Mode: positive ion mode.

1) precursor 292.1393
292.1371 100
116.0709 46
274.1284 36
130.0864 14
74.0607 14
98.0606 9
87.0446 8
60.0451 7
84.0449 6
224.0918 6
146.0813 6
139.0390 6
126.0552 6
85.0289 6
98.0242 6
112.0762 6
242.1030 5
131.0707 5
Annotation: Neutral losses: H2O to 274.1284, C6H10O4 to 146.0813, C6H10O5 to 130.0864, C6H12O6 to 112.0762. By mass alone: 146.0813 C6H12NO3+, 131.0707 C6H11O3+, 130.0864 C6H12NO2+, 126.0552 C6H8NO2+, 116.0709 C5H10NO2+, 112.0762 C6H10NO+, 98.0606 C5H8NO+, 98.0242 C4H4NO2+, 87.0446 C4H7O2+, 85.0289 C4H5O2+, 84.0449 C4H6NO+, 74.0607 C3H8NO+. No confident formula. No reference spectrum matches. It comes off at 61 s.

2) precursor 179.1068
179.1062 100 C11H15O2+ (precursor)
155.9748 96
133.1013 63 C10H13+ (CH2O2 lost)
161.0962 49 C11H13O+ (H2O lost)
105.0703 45 C8H9+ (C3H6O2 lost)
151.0757 41 C9H11O2+ (C2H4 lost)
119.0858 40 C9H11+ (C2H4O2 lost)
161.0599 35
95.0860 31 C7H11+ (C4H4O2 lost)
133.0650 29 C9H9O+ (C2H6O lost)
137.0600 28 C8H9O2+ (C3H6 lost)
137.0962 27 C9H13O+ (C2H2O lost)
109.0652 27 C7H9O+ (C4H6O lost)
151.1119 26 C10H15O+ (CO lost)
81.0704 26 C6H9+ (C5H6O2 lost)
107.0859 26 C8H11+ (C3H4O2 lost)
123.0807 24 C8H11O+ (C3H4O lost)
95.0496 22 C6H7O+ (C5H8O lost)
Annotation: The ion is C11H15O2+. It comes off at 30 s.

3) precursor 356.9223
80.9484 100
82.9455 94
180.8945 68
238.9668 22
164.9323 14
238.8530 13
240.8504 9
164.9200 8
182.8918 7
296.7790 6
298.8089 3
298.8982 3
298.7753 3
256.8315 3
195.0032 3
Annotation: Reads as inorganic or metal-containing ion. It comes off at 37 s.

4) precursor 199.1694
74.0971 100
69.0706 34 C5H9+ (C7H14O2 lost)
81.0705 31 C6H9+ (C6H14O2 lost)
100.0761 29
83.0861 27 C6H11+ (C6H12O2 lost)
139.0754 24
107.0859 23 C8H11+ (C4H12O2 lost)
121.1015 21 C9H13+ (C3H10O2 lost)
93.0704 21 C7H9+ (C5H14O2 lost)
95.0860 19 C7H11+ (C5H12O2 lost)
71.0498 19 C4H7O+ (C8H16O lost)
67.0549 16 C5H7+ (C7H16O2 lost)
55.0550 16 C4H7+ (C8H16O2 lost)
85.0653 14 C5H9O+ (C7H14O lost)
97.1017 14 C7H13+ (C5H10O2 lost)
57.0707 14 C4H9+ (C8H14O2 lost)
163.1484 14 C12H19+ (2 H2O lost)
97.0652 13 C6H9O+ (C6H14O lost)
Annotation: Ion C12H23O2+, likely [M+H]+ of C12H22O2; structure open. It comes off at 12 s.

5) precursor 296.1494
296.1497 100 C15H22NO5+ (precursor)
88.0398 20 C3H6NO2+
187.0604 11 C8H11O5+ (C7H11N lost)
236.1291 11 C13H18NO3+ (C2H4O2 lost)
238.1074 10 C12H16NO4+ (C3H6O lost)
127.0393 9 C6H7O3+ (C9H15NO2 lost)
97.0289 8 C5H5O2+ (C10H17NO3 lost)
136.0619 7
178.0863 6 C10H12NO2+ (C5H10O3 lost)
254.1389 4 C13H20NO4+ (C2H2O lost)
194.1181 4 C11H16NO2+ (C4H6O3 lost)
278.1045 4
219.0870 3
278.1410 3
69.0342 3 C4H5O+
151.0753 3 C9H11O2+ (C6H11NO3 lost)
160.0762 3 C10H10NO+ (C5H12O4 lost)
99.0444 3 C5H7O2+ (C10H15NO3 lost)
Annotation: Ion C15H22NO5+, likely [M+H]+ of C15H21NO5; structure open. It comes off at 110 s.

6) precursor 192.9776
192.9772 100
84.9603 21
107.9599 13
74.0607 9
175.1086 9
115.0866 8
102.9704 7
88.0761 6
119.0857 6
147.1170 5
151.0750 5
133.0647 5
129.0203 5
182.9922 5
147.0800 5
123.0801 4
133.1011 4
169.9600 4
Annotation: Likely calcium adduct ion: CaC3H4N3O3Na+. It comes off at 36 s.

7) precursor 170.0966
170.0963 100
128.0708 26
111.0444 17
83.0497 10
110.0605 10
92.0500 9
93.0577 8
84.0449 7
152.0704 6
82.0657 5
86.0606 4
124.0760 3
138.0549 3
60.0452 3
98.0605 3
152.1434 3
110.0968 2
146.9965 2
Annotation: Ion formula probably C12H12N+. It comes off at 97 s.

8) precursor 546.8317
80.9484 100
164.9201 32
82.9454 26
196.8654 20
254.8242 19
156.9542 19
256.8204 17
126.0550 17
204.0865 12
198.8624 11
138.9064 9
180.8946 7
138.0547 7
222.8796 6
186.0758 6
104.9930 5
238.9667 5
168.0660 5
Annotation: Reads as inorganic or metal-containing ion. It comes off at 39 s.

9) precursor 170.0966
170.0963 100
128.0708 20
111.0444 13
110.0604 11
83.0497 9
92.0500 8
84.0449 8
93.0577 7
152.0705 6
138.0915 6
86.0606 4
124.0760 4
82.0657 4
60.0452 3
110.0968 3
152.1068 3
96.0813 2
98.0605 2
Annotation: Ion formula probably C12H12N+. It comes off at 75 s.

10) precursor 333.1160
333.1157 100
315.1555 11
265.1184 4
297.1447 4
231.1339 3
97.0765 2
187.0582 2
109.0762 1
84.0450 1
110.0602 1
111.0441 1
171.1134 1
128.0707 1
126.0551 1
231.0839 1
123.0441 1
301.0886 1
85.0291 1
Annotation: Neutral losses: C6H10O4 to 187.0582. By mass alone: 171.1134 C8H15N2O2+, 128.0707 C6H10NO2+, 126.0551 C6H8NO2+, 123.0441 C7H7O2+, 111.0441 C6H7O2+, 110.0602 C6H8NO+, 109.0762 C6H9N2+, 97.0765 C5H9N2+, 85.0291 C4H5O2+, 84.0450 C4H6NO+. No confident formula. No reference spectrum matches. It comes off at 59 s.

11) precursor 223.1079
223.1088 100 C11H15N2O3+ (precursor)
205.0983 23 C11H13N2O2+ (H2O lost)
163.0872 14 C9H11N2O+ (C2H4O2 lost)
199.9967 12
149.0714 9 C8H9N2O+ (C3H6O2 lost)
176.9809 9
135.0808 5 C9H11O+ (C2H4N2O2 lost)
194.9913 5
208.0846 5 C10H12N2O3+•
163.1114 5
123.0806 5 C8H11O+ (C3H4N2O2 lost)
163.0754 5 C10H11O2+ (CH4N2O lost)
205.1346 5
149.0962 5 C10H13O+ (CH2N2O2 lost)
107.0859 5 C8H11+ (C3H4N2O3 lost)
177.0895 5
121.1014 5 C9H13+ (C2H2N2O3 lost)
149.0600 4 C9H9O2+ (C2H6N2O lost)
Annotation: Ion formula probably C11H15N2O3+. It comes off at 139 s.

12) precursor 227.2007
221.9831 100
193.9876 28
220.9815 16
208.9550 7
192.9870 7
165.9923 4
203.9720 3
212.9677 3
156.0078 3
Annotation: The ion is C14H27O2+. A better scan would help confirm this. Much of the strong signal is not assigned to this ion. It comes off at 34 s.

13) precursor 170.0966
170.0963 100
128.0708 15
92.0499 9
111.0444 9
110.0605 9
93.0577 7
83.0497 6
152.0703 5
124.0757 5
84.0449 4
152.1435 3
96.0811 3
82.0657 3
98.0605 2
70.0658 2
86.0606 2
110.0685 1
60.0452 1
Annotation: Ion formula probably C12H12N+. It comes off at 138 s.

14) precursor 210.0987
210.0982 100 C8H12N5O2+ (precursor)
195.0753 16 C7H9N5O2+•
186.9651 11
204.9756 4
192.1012 4
126.0664 3 C5H8N3O+ (C3H4N2O lost)
150.0903 2 C7H10N4+•
154.0610 2 C6H8N3O2+ (C2H4N2 lost)
192.0640 2 C8H8N4O2+•
192.1382 2
164.0697 2 C7H8N4O+•
150.0547 2
176.9809 2
182.0809 1
164.1070 1
136.0755 1
56.9657 1
57.0455 1 C2H5N2+ (C6H7N3O2 lost)
Annotation: Ion C8H12N5O2+, likely [M+H]+ of C8H11N5O2; structure open. It comes off at 108 s.
Candidates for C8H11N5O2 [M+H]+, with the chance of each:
8-hydroxy-6-imino-1,3,9-trimethylpurin-2-one, Cn1c(=N)c2nc(O)n(C)c2n(C)c1=O (6%)
Cn1c(=O)c2c(nc(O)n2C)n(C)c1=N (in silico) (5%)
8-Aminocaffeine, Cn1c(=O)c2c(nc(N)n2C)n(C)c1=O (4%)
2-amino-6-methoxy-7,9-dimethylpurin-8-one, COc1nc(N)nc2c1n(C)c(=O)n2C (3%)
something else (82%)

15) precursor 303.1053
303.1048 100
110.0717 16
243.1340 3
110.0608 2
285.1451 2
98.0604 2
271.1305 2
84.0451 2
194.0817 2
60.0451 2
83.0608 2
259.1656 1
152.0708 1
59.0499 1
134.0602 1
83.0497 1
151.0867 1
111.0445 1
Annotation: By mass alone: 152.0708 C8H10NO2+, 151.0867 C8H11N2O+, 134.0602 C8H8NO+, 111.0445 C6H7O2+, 110.0717 C5H8N3+, 110.0608 C6H8NO+, 98.0604 C5H8NO+, 84.0451 C4H6NO+, 83.0608 C4H7N2+, 83.0497 C5H7O+. No confident formula. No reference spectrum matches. It comes off at 74 s.

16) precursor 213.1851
84.9603 100
95.0860 97 C7H11+ (C6H14O2 lost)
69.0705 95 C5H9+ (C8H16O2 lost)
107.0858 91 C8H11+ (C5H14O2 lost)
81.0705 87 C6H9+ (C7H16O2 lost)
88.0762 77
83.0861 76 C6H11+ (C7H14O2 lost)
93.0704 68 C7H9+ (C6H16O2 lost)
153.0548 64
213.1848 63 C13H25O2+ (precursor)
153.0911 59
135.1168 57 C10H15+ (C3H10O2 lost)
135.0804 57
121.1015 56
57.0707 56 C4H9+ (C9H16O2 lost)
97.1015 46 C7H13+ (C6H12O2 lost)
97.0654 45 C6H9O+ (C7H16O lost)
71.0498 45 C4H7O+ (C9H18O lost)
Annotation: Ion C13H25O2+, likely [M+H]+ of C13H24O2; structure open. It comes off at 31 s.

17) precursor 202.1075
111.0556 100
95.0608 62
84.0449 61 C4H6NO+ (C5H10O3 lost)
128.0708 59 C6H10NO2+ (C3H6O2 lost)
202.1068 55 C9H16NO4+ (precursor)
142.0863 46 C7H12NO2+ (C2H4O2 lost)
75.0447 41 C3H7O2+ (C6H9NO2 lost)
125.0599 38 C7H9O2+ (C2H7NO2 lost)
126.0551 36 C6H8NO2+ (C3H8O2 lost)
98.0605 31 C5H8NO+ (C4H8O3 lost)
124.0759 29 C7H10NO+ (C2H6O3 lost)
97.0653 29 C6H9O+ (C3H7NO3 lost)
166.0864 19 C9H12NO2+ (2 H2O lost)
86.0605 19 C4H8NO+ (C5H8O3 lost)
184.0974 16 C9H14NO3+ (H2O lost)
107.0860 16 C8H11+ (CH5NO4 lost)
110.0605 16 C6H8NO+ (C3H8O3 lost)
111.0446 15 C6H7O2+ (C3H9NO2 lost)
Annotation: The ion is C9H16NO4+. It comes off at 135 s.

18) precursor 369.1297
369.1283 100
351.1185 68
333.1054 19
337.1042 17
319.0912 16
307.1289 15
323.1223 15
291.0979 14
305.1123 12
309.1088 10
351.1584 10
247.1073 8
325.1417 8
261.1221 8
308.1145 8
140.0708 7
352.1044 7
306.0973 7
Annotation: Ion C16H21N2O8+, likely [M+H]+ of C16H20N2O8; structure open. It comes off at 121 s.

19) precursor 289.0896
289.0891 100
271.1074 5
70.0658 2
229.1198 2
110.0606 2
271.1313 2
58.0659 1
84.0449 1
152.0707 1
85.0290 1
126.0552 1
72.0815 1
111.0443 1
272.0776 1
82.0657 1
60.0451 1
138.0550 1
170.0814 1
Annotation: By mass alone: 170.0814 C8H12NO3+, 152.0707 C8H10NO2+, 138.0550 C7H8NO2+, 126.0552 C6H8NO2+, 111.0443 C6H7O2+, 110.0606 C6H8NO+, 85.0290 C4H5O2+, 84.0449 C4H6NO+, 82.0657 C5H8N+, 72.0815 C4H10N+, 70.0658 C4H8N+. No confident formula. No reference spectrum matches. It comes off at 83 s.

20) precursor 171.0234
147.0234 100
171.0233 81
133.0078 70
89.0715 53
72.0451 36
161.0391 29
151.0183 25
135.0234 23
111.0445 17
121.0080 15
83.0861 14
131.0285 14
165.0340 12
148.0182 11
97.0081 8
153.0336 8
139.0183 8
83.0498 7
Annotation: Neutral losses: HF to 151.0183. By mass alone: 111.0445 C6H7O2+, 83.0498 C5H7O+, 72.0451 C3H6NO+. No confident formula. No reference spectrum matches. It comes off at 60 s.

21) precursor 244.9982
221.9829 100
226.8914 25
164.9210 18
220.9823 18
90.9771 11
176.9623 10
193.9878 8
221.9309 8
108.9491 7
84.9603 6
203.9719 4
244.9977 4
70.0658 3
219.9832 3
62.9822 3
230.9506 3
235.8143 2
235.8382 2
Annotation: Reads as inorganic or metal-containing ion. It comes off at 36 s.

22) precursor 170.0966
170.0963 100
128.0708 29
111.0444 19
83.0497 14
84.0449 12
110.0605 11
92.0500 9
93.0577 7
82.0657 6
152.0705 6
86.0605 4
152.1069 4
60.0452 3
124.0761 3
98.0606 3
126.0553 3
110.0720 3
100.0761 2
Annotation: Ion formula probably C12H12N+. It comes off at 40 s.

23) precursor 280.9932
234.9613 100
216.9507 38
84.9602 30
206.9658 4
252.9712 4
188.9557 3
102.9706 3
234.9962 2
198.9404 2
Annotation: Reads as inorganic or metal-containing ion. It comes off at 35 s.

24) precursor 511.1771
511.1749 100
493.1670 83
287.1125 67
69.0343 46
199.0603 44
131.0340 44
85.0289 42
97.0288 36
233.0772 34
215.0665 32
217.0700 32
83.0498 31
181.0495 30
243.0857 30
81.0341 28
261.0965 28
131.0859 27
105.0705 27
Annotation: Neutral losses: H2O to 493.1670. By mass alone: 131.0859 C10H11+, 131.0340 C5H7O4+, 105.0705 C8H9+, 97.0288 C5H5O2+, 85.0289 C4H5O2+, 83.0498 C5H7O+, 81.0341 C5H5O+. No confident formula. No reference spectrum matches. It comes off at 109 s.

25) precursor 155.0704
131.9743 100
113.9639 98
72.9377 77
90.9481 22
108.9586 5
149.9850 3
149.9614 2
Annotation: The ion is C8H11O3+. Much of the strong signal is not assigned to this ion. It comes off at 4 s.

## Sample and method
Source given for the study: environmental samples
Preparation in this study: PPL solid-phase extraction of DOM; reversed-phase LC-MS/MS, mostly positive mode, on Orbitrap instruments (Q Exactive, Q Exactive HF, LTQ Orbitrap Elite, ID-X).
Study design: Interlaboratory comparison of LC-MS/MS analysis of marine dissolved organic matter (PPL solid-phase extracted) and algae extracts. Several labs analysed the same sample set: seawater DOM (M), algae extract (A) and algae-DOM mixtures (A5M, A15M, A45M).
Sample metadata: material: marine dissolved organic matter, PPL extract; method: laboratory 7; extract: PPL solid-phase extraction
Title: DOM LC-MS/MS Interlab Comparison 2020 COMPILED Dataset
